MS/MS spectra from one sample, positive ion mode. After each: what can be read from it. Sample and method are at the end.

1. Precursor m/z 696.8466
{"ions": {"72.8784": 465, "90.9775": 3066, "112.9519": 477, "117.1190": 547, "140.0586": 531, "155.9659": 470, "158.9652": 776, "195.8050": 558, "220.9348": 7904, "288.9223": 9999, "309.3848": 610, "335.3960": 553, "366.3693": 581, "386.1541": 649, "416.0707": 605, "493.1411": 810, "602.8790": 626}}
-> Reads as inorganic or metal-containing ion. (p = 0.80). RT 648 s.

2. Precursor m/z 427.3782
{"ions": {"83.0499": [459, "C5H7O+"], "85.1020": [666, "C6H13+"], "101.0600": [7895, "C5H9O2+"], "111.0443": [9999, "C6H7O2+"], "129.0549": [8075, "C6H9O3+"], "143.0714": 671, "147.0654": [2585, "C6H11O4+"]}}
-> Ion C26H51O4+, likely [M+H]+ of C26H50O4; structure open. Likely class: Fatty Acyls. (p = 0.99). RT 648 s.
Chance of each structure for C26H50O4 [M+H]+: bis(8-methylnonyl) hexanedioate, CC(C)CCCCCCCOC(=O)CCCCC(=O)OCCCCCCCC(C)C 21%; didecyl hexanedioate, CCCCCCCCCCOC(=O)CCCCC(=O)OCCCCCCCCCC 8%; bis(5-methyl-2-propan-2-ylhexyl) hexanedioate, CC(C)CCC(COC(=O)CCCCC(=O)OCC(CCC(C)C)C(C)C)C(C)C 3%; none of these 68%

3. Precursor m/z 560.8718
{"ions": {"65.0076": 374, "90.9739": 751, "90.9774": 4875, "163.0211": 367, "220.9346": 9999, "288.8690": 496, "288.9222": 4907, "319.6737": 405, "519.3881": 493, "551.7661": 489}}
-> Reads as inorganic or metal-containing ion. (p = 0.80). RT 649 s.

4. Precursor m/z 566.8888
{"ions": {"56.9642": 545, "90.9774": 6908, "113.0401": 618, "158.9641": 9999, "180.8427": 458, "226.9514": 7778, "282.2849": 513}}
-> Reads as inorganic or metal-containing ion. (p = 0.80). RT 649 s.

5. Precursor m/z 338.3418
{"ions": {"81.0706": [3481, "C6H9+"], "83.0863": [5253, "C6H11+"], "85.1019": [1568, "C6H13+"], "86.0609": [1448, "C4H8NO+"], "93.0707": [3520, "C7H9+"], "95.0858": [7353, "C7H11+"], "97.0656": [3073, "C6H9O+"], "97.1014": [9999, "C7H13+"], "100.0759": [3073, "C5H10NO+"], "107.0864": [3152, "C8H11+"], "109.1014": [3745, "C8H13+"], "111.0807": [3061, "C7H11O+"], "111.1171": [3366, "C8H15+"], "114.0916": [2334, "C6H12NO+"], "121.1022": [4770, "C9H13+"], "135.1172": [3762, "C10H15+"], "149.1337": 2125, "163.1494": 1566}}
-> Ion C22H44NO+, likely [M+H]+ of C22H43NO; structure open. Likely class: Fatty Acyls. (p = 0.95). RT 650 s.

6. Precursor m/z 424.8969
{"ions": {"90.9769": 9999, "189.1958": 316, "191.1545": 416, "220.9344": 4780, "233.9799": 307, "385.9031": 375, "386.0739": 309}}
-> Reads as inorganic or metal-containing ion. (p = 0.65). RT 650 s.

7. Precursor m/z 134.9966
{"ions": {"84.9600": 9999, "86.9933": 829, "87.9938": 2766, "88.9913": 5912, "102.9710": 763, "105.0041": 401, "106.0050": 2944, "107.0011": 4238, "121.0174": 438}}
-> Probably not a sample metabolite as such: calcium adduct ion, CaC2H7O4+. (p = 0.92). RT 651 s.

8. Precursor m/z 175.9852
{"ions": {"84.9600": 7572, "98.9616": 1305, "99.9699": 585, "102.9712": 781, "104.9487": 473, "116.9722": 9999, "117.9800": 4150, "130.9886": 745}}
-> Reads as inorganic or metal-containing ion. (p = 0.80). RT 651 s.

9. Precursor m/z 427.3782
{"ions": {"83.0500": [768, "C5H7O+"], "85.1019": [793, "C6H13+"], "90.9774": 832, "101.0600": [8266, "C5H9O2+"], "111.0443": [9999, "C6H7O2+"], "129.0548": [8476, "C6H9O3+"], "147.0665": 2295}}
-> Ion C26H51O4+, likely [M+H]+ of C26H50O4; structure open. Likely class: Fatty Acyls. (p = 0.99). RT 652 s.
Chance of each structure for C26H50O4 [M+H]+: bis(8-methylnonyl) hexanedioate, CC(C)CCCCCCCOC(=O)CCCCC(=O)OCCCCCCCC(C)C 21%; didecyl hexanedioate, CCCCCCCCCCOC(=O)CCCCC(=O)OCCCCCCCCCC 8%; bis(5-methyl-2-propan-2-ylhexyl) hexanedioate, CC(C)CCC(COC(=O)CCCCC(=O)OCC(CCC(C)C)C(C)C)C(C)C 3%; none of these 68%

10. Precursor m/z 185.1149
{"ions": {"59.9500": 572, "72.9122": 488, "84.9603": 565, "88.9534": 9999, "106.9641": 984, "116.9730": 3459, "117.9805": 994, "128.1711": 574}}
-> Reads as inorganic or metal-containing ion. (p = 0.80). RT 652 s.

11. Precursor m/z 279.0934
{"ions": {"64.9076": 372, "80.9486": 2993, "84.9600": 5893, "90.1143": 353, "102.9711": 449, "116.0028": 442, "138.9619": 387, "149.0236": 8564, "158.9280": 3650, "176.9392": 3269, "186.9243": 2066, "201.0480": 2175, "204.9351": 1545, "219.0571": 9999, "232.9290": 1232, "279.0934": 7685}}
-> The ion is C18H16OP+. Some main peaks are unassigned, so the spectrum may be mixed. RT 652 s.

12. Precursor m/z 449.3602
{"ions": {"52.0604": 173, "90.9775": 898, "113.1216": 176, "174.1590": 164, "176.9606": 171, "289.7378": 185, "309.2038": [3484, "C16H30NaO4+"], "315.2322": 184, "378.4099": 180, "385.3318": [179, "C23H45O4+ loss of C3H5Na"], "385.3914": 190, "387.9552": 199, "449.3606": [9999, "C26H50NaO4+ (precursor)"]}}
-> Ion C26H50NaO4+, likely [M+Na]+ of C26H50O4; structure open. A better scan would help confirm this. (p = 0.90). RT 653 s.
Chance of each structure for C26H50O4 [M+Na]+: bis(8-methylnonyl) hexanedioate, CC(C)CCCCCCCOC(=O)CCCCC(=O)OCCCCCCCC(C)C 8%; didecyl hexanedioate, CCCCCCCCCCOC(=O)CCCCC(=O)OCCCCCCCCCC 4%; bis(2-propylheptyl) hexanedioate, CCCCCC(CCC)COC(=O)CCCCC(=O)OCC(CCC)CCCCC 3%; none of these 85%

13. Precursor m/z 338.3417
{"ions": {"81.0707": [3195, "C6H9+"], "83.0863": [6533, "C6H11+"], "86.0607": [2312, "C4H8NO+"], "93.0707": [3635, "C7H9+"], "95.0863": [5434, "C7H11+"], "97.0657": [3296, "C6H9O+"], "97.1014": [9999, "C7H13+"], "100.0766": [3733, "C5H10NO+"], "107.0865": [3437, "C8H11+"], "109.1022": [3408, "C8H13+"], "111.0814": [3259, "C7H11O+"], "111.1176": [2240, "C8H15+"], "114.0923": [2790, "C6H12NO+"], "121.1015": [4094, "C9H13+"], "125.0969": [1321, "C8H13O+"], "135.1170": [5122, "C10H15+"], "149.1339": 2544, "338.3444": [3215, "C22H44NO+ (precursor)"]}}
-> Ion C22H44NO+, likely [M+H]+ of C22H43NO; structure open. Likely class: Fatty Acyls. (p = 0.93). RT 653 s.

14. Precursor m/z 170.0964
{"ions": {"63.0540": 732, "72.8852": 812, "73.9979": 835, "79.9503": 695, "84.9602": 1338, "92.0498": [6791, "C6H6N+ loss of C6H6"], "93.0575": [9999, "C6H7N+•"], "95.0281": 697, "96.9597": 772, "99.0373": 721, "106.9438": 5663, "108.9419": 842, "108.9600": 1334, "122.9392": 810, "126.1651": 693, "151.8435": 867, "170.0977": [3930, "C12H12N+ (precursor)"]}}
-> The ion is C12H12N+. Likely class: Benzene and substituted derivatives. A better scan would help confirm this. (p = 0.98). RT 654 s.

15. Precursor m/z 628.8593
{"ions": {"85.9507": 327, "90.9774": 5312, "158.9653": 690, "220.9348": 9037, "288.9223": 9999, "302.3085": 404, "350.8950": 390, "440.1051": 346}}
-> Reads as inorganic or metal-containing ion. (p = 0.80). RT 654 s.

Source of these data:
Instrument: Thermo Fusion
This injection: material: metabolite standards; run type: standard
Study: THSTI Mass Spectral Library for Metabolomics
Accession: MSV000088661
